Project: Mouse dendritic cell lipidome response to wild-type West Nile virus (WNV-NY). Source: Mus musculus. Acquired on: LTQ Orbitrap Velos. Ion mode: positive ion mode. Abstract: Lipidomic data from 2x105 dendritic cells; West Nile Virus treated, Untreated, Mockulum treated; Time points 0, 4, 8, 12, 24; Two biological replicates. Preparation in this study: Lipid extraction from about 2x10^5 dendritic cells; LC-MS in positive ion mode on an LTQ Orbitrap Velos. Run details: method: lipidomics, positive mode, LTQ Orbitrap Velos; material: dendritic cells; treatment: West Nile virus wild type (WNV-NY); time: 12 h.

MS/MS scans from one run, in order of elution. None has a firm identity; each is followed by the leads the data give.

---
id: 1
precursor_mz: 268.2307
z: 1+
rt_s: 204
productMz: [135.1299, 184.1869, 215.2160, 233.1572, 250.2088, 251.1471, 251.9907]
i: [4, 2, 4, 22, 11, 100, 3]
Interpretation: Composition C16H30NO2+; not identified further. This scan alone may not settle the call. Some main peaks are unassigned, so the spectrum may be mixed.

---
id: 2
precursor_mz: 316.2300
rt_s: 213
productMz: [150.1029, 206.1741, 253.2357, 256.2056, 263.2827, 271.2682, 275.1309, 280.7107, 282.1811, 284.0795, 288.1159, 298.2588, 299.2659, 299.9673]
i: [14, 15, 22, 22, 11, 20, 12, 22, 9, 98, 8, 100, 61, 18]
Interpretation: Ion formula probably C18H31NNaO2+. This ion alone may not settle the call. Some main peaks are unassigned, so the spectrum may be mixed.

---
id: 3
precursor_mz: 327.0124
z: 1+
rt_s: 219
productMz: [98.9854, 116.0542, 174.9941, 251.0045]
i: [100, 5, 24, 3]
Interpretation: Ion formula probably C9H19Cl3O4P+.

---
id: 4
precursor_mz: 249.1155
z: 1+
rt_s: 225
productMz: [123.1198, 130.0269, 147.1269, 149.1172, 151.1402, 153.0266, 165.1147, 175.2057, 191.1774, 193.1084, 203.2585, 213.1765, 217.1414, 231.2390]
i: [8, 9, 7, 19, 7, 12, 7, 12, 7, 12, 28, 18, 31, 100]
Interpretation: Ion formula probably C14H17O4+. This scan alone may not settle the call. Some main peaks are unassigned, so the spectrum may be mixed.

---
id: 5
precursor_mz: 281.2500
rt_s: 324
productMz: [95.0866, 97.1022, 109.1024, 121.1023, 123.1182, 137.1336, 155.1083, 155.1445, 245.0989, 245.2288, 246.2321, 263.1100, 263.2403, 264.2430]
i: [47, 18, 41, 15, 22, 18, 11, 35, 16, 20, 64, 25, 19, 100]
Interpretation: Fragment formulas: 155.1445 C10H19O+, 123.1182 C9H15+, 109.1024 C8H13+, 95.0866 C7H11+. Composition C18H33O2+; not identified further. Confidence 0.99.

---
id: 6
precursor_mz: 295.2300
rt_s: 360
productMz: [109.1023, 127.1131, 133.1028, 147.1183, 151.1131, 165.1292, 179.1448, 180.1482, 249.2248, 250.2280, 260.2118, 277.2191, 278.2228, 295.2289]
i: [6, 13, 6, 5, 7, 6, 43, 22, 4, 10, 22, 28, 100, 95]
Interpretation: Ion C18H31O3+, likely [M+H]+ of C18H30O3; structure open.

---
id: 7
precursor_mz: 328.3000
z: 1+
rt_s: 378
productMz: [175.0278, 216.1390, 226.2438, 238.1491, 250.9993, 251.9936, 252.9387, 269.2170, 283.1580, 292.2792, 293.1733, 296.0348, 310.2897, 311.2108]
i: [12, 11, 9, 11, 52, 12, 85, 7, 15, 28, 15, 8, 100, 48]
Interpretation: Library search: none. No formula scored well. Precursor loses H2O to 310.2897, 2 H2O to 292.2792.

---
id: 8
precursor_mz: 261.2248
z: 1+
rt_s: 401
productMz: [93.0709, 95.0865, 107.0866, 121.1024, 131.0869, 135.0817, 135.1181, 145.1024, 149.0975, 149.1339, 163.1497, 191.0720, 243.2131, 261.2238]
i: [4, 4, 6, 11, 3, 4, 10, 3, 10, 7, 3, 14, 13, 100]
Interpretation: Fragment formulas: 243.2131 C18H27+, 149.1339 C11H17+, 149.0975 C10H13O+, 135.1181 C10H15+, 121.1024 C9H13+, 107.0866 C8H11+. Composition C18H29O+; not identified further. Confidence 1.00.

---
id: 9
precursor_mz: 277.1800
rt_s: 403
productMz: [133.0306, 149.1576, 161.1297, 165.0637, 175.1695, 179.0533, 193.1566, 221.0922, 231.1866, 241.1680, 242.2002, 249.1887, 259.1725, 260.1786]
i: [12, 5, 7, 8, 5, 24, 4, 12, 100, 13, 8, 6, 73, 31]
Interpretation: Ion formula probably C17H25O3+. This scan alone may not settle the call. Some main peaks are unassigned, so the spectrum may be mixed.

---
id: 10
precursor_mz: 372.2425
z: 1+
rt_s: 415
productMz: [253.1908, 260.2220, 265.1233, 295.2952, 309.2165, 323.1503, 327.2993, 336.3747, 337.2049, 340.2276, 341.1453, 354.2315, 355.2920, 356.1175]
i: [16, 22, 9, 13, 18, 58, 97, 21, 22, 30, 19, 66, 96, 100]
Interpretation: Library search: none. No formula scored well. Precursor loses H2O to 354.2315, H2O + NH3 to 337.2049.

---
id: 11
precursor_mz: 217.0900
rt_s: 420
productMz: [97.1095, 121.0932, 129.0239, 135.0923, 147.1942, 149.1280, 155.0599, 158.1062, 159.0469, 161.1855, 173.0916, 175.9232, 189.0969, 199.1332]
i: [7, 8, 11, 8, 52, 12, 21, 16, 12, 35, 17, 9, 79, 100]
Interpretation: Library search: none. No formula scored well. Precursor loses CO to 189.0969.

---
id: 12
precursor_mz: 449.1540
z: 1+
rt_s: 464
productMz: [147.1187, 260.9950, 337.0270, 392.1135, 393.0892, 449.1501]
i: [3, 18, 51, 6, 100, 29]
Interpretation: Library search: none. Tentative formulas, best first: C16H25N4O11+, score 0.12; C22H27Cl2N4O2+, score 0.08. Precursor loses C4H8 to 393.0892.

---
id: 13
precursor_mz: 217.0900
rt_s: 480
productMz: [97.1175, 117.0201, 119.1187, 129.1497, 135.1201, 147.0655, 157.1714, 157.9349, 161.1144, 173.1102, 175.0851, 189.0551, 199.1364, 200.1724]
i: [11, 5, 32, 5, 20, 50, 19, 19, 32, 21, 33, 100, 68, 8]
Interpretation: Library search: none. No formula scored well. Low-mass fragments fit 135.1201 C10H15+.

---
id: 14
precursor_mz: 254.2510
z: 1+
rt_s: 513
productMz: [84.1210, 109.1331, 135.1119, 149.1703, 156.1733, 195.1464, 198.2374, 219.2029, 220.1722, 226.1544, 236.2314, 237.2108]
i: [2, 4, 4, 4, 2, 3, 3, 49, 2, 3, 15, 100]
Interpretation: Composition C16H32NO+; not identified further. This scan alone may not settle the call.

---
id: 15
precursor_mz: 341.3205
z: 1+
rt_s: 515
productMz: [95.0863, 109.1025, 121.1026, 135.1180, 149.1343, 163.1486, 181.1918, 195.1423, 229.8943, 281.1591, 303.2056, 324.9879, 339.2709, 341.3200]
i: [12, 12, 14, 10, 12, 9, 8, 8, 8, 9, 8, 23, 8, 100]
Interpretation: Ion formula probably C20H41N2O2+. This spectrum alone may not be enough to confirm it.

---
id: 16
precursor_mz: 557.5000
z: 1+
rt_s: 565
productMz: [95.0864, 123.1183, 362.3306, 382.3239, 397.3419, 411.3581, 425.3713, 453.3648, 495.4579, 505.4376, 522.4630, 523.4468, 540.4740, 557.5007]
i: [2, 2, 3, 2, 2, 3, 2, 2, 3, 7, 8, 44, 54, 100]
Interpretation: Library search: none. No formula scored well. Precursor loses NH3 to 540.4740, H2O + NH3 to 522.4630.

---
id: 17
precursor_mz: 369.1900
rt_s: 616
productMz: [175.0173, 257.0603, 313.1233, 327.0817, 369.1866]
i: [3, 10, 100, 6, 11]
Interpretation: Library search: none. Tentative formulas, best first: C26H25O2+, score 0.09.

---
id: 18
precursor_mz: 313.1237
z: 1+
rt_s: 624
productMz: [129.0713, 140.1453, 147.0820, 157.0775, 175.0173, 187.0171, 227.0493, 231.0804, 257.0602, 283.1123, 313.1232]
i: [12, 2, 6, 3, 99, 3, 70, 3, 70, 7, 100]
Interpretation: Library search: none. Tentative formulas, best first: C15H22O5P+, score 0.30; C14H21N2O4S+, score 0.10. Precursor loses C4H8 to 257.0602.

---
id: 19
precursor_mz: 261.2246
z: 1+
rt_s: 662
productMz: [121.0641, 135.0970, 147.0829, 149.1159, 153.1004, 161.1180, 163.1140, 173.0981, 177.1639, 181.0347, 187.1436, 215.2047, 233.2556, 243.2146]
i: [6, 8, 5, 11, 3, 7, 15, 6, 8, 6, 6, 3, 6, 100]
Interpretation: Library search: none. Tentative formulas, best first: C18H29O+, score 0.88. If C18H29O+: peaks explained: 243.2146 C18H27+, 177.1639 C13H21+, 163.1140 C11H15O+. Precursor loses H2O to 243.2146.

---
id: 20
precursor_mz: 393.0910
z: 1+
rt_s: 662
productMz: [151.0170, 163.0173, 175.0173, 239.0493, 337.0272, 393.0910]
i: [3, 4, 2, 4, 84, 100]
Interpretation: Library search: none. Tentative formulas, best first: C16H17N4O6S+, score 0.09. Precursor loses C4H8 to 337.0272.

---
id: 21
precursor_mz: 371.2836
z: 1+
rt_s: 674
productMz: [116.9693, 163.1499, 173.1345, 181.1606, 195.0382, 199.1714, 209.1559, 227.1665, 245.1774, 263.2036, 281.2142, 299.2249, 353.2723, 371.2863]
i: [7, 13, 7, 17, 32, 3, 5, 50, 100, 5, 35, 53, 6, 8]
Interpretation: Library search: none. Tentative formulas, best first: C21H39O5+, score 0.65. The first would be C21H38O5 as [M+H]+. If C21H39O5+: fragments: 299.2249 C17H31O4+, 245.1774 C13H25O4+.

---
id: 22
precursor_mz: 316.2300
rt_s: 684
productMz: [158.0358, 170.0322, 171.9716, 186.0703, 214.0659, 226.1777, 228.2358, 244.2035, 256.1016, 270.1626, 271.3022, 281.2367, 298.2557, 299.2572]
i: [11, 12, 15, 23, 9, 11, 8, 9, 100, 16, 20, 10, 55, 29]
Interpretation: Ion formula probably C18H31NNaO2+. This ion alone may not settle the call.

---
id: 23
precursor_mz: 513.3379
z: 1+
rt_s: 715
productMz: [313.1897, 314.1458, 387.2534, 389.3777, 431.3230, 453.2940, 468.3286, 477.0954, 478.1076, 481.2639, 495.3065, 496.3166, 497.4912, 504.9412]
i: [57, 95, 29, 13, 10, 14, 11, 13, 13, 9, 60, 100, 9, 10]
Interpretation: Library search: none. Tentative formulas, best first: C27H49N2O5S+, score 0.09. Precursor loses NH3 to 496.3166.

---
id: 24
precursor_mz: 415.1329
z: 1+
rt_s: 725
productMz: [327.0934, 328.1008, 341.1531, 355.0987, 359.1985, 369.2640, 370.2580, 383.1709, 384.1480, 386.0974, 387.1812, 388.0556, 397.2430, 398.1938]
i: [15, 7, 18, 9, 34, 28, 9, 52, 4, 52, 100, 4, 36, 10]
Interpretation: Composition C24H19N2O5+; not identified further. This scan alone may not settle the call. Some main peaks are unassigned, so the spectrum may be mixed.

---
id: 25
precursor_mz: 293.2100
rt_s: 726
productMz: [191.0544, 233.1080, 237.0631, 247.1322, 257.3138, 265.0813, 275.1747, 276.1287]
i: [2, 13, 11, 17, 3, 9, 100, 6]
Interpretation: Ion formula probably C18H29O3+. This scan alone may not settle the call. Some main peaks are unassigned, so the spectrum may be mixed.

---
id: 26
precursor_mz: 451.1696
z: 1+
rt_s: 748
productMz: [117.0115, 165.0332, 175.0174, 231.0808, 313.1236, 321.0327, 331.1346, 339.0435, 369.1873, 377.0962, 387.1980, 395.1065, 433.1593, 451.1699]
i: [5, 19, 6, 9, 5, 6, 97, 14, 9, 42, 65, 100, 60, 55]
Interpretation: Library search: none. Tentative formulas, best first: C26H28O5P+, score 0.13. Precursor loses H2O to 433.1593, C4H8 to 395.1065.

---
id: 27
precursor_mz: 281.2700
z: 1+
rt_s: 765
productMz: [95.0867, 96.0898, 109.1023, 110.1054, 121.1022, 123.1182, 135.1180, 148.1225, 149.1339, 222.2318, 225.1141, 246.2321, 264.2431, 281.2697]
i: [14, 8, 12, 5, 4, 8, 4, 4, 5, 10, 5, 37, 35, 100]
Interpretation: Composition C18H34NO+; not identified further. What was isolated is the M+1 isotope of that ion.

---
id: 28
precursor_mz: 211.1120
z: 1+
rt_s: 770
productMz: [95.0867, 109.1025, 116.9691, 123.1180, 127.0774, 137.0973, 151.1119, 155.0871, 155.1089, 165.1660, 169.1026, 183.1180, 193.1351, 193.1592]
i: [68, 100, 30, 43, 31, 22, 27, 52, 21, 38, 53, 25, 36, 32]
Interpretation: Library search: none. Tentative formulas, best first: C15H15O+, score 0.56. If C15H15O+: fragment formulas: 183.1180 C14H15+, 169.1026 C13H13+, 155.0871 C12H11+, 95.0867 C7H11+. Precursor loses CO to 183.1180, C2H2O to 169.1026.

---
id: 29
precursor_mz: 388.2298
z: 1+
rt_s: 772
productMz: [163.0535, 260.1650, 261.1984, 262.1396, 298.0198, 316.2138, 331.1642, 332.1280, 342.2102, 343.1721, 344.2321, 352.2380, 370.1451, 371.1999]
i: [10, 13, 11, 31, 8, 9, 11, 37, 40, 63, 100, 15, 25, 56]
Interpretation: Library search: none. Tentative formulas, best first: C18H34N3O4S+, score 0.41. Precursor loses C2H7N to 343.1721.
